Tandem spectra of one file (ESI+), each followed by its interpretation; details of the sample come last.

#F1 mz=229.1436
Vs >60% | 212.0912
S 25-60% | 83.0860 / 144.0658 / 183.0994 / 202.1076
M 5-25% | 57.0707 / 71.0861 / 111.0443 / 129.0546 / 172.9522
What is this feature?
Best ion formula, uncertain: C10H22NaO4+. This spectrum alone may not be enough to confirm it. Retention time: 7.7 min.

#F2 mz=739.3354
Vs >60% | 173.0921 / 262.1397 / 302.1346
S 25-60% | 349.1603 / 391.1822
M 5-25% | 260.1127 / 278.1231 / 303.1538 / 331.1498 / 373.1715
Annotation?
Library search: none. Formula: undetermined. Fragments with one fitting formula: 173.0921 C7H13N2O3+. Retention time: 8.2 min.

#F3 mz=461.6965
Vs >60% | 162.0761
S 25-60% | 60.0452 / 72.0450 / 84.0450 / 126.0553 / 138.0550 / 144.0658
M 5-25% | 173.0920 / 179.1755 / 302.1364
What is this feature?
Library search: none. Formula: undetermined. Fragments with one fitting formula: 144.0658 C6H10NO3+, 138.0550 C7H8NO2+, 126.0553 C6H8NO2+, 84.0450 C4H6NO+, 72.0450 C3H6NO+. Retention time: 8.3 min.

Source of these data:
Organism or sample type: Clostridium difficile
Acquired on: UHPLC dionex 3000- qExactive Focus
Material: peptidoglycan muropeptides from vegetative cells
Time: 6 h exponential growth
Medium: sporulation medium
Genotype: csfV ΔpgdA double mutant
Strain: 630Δerm
Title: 2020 LCMS CdifficilePGs deacetylation
Tags: N-deacetylase, Lysozyme, peptidoglycan
Repository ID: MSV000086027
